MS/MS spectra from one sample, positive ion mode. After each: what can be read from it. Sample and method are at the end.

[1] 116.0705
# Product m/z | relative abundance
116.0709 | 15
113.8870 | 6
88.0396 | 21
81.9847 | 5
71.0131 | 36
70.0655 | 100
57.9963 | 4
[M+H]+ of C5H9NO2; best candidate, uncertain: Proline, O=C(O)C1CCCN1. Likely class: Carboxylic acids and derivatives. Retention time: 30.9 min. CE 53.
Chance of each structure for C5H9NO2 [M+H]+: 0.59 Proline, O=C(O)C1CCCN1; 0.41 none of these
Peaks: 116.0709 precursor; 88.0396 C3H6NO2+ (loss of C2H4); 71.0131 C3H3O2+ (loss of C2H7N); 70.0655 C4H8N+ (loss of CH2O2)

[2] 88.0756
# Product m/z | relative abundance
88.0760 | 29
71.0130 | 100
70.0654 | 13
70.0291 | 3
Tentative composition C4H10NO+. This scan alone may not settle the call. Some main peaks are unassigned, so the spectrum may be mixed. The spectrum may be mixed. Retention time: 30.8 min. CE 53.

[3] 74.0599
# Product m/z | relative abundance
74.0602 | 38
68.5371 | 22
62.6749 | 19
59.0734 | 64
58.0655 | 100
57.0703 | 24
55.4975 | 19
Ion formula C3H8NO+; adduct and structure open. The spectrum may be mixed. Retention time: 31.0 min. CE 53.

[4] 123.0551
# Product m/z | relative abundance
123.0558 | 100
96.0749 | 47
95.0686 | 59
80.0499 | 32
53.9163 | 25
Tentative composition C6H7N2O+. The spectrum may be mixed. Retention time: 31.0 min. CE 53.

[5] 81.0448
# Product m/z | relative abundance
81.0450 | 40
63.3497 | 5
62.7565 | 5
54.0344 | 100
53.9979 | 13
C4H5N2+; most likely C4H4N2 as [M+H]+. No structure assigned. Retention time: 30.9 min. CE 53.
Chance of each structure for C4H4N2 [M+H]+: 0.29 Pyrimidine, c1cncnc1; 0.07 Pyridazine, c1ccnnc1; 0.07 Pyrazine, c1cnccn1; 0.57 none of these
Peaks: 81.0450 precursor; 54.0344 C3H4N+ (loss of HCN)

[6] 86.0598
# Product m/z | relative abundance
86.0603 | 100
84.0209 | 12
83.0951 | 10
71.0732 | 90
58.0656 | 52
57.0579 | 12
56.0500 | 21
C4H8NO+; most likely C4H7NO as [M+H]+. No structure assigned. The spectrum may be mixed. Retention time: 30.9 min. CE 53.

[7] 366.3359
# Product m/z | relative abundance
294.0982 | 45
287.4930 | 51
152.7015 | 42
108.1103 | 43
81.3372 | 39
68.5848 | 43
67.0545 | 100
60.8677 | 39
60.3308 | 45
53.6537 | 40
A weak lead: FA 22:3 methyl ester, C23H40O2, [M+NH4]+. Some main peaks are unassigned, so the spectrum may be mixed. Retention time: 30.8 min. CE 53.

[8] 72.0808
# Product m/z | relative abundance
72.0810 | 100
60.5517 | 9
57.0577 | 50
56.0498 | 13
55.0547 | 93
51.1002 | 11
C4H10N+; most likely C4H9N as [M+H]+. No structure assigned. Retention time: 31.0 min. CE 53.
Peaks: 72.0810 precursor; 56.0498 C3H6N+ (loss of CH4); 55.0547 C4H7+ (loss of NH3)

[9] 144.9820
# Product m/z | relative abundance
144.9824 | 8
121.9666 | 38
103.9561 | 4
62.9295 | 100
Reads as inorganic or metal-containing ion. Retention time: 31.0 min. CE 53.

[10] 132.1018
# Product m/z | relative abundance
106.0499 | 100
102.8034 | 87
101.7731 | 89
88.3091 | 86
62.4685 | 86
Ion formula C6H14NO2+; adduct and structure open. This scan alone may not settle the call. Some main peaks are unassigned, so the spectrum may be mixed. Retention time: 30.8 min. CE 53.

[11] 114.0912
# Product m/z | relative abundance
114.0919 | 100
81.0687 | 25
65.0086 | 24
Tentative composition C6H12NO+. This scan alone may not settle the call. The spectrum may be mixed. Retention time: 30.8 min. CE 53.

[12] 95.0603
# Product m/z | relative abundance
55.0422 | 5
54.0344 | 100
Ion formula C5H7N2+; adduct and structure open. Retention time: 30.9 min. CE 53.
Peaks: 54.0344 C3H4N+ (loss of C2H3N)

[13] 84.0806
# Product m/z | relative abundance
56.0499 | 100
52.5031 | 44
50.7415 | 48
Ion formula C5H10N+; adduct and structure open. This scan alone may not settle the call. The spectrum may be mixed. Retention time: 30.9 min. CE 53.
Chance of each structure for C5H9N [M+H]+: 0.13 Pentanenitrile, CCCCC#N; 0.06 2-Methylbutyronitrile, CCC(C)C#N; 0.81 none of these
Peaks: 56.0499 C3H6N+ (loss of C2H4)

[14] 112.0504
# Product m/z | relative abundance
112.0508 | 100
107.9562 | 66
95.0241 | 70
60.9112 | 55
C4H6N3O+; most likely C4H5N3O as [M+H]+. No structure assigned. Retention time: 30.8 min. CE 53.

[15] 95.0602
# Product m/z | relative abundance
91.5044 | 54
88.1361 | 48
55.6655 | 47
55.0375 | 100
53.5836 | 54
Ion formula C5H7N2+; adduct and structure open. This scan alone may not settle the call. Some main peaks are unassigned, so the spectrum may be mixed. Retention time: 31.0 min. CE 53.

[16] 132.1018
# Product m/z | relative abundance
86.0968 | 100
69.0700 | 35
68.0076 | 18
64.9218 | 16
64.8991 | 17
C6H14NO2+; most likely C6H13NO2 as [M+H]+. No structure assigned. Likely class: Carboxylic acids and derivatives. Retention time: 31.0 min. CE 53.
Chance of each structure for C6H13NO2 [M+H]+: 0.34 Leucine, CC(C)CC(N)C(=O)O; 0.10 Norleucine, CCCCC(N)C(=O)O; 0.04 Isoleucine, CCC(C)C(N)C(=O)O; 0.52 none of these
Peaks: 86.0968 C5H12N+ (loss of CH2O2); 69.0700 C5H9+ (loss of CH5NO2)

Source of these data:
Organism: Rattus norvegicus
Mass spectrometer: Thermo Q Exactive Orbitrap
Study design: Untargeted serum metabolomics of rats tested the effect of chronic social isolation, a depression model, and of chronic fluoxetine treatment. Group-housed control and isolated rats received fluoxetine or saline vehicle for 3 weeks.
Treatment: fluoxetine
Dose: 15 mg/kg/day
Material: serum
Health: control (group housed)
Time: 3 weeks treatment
Data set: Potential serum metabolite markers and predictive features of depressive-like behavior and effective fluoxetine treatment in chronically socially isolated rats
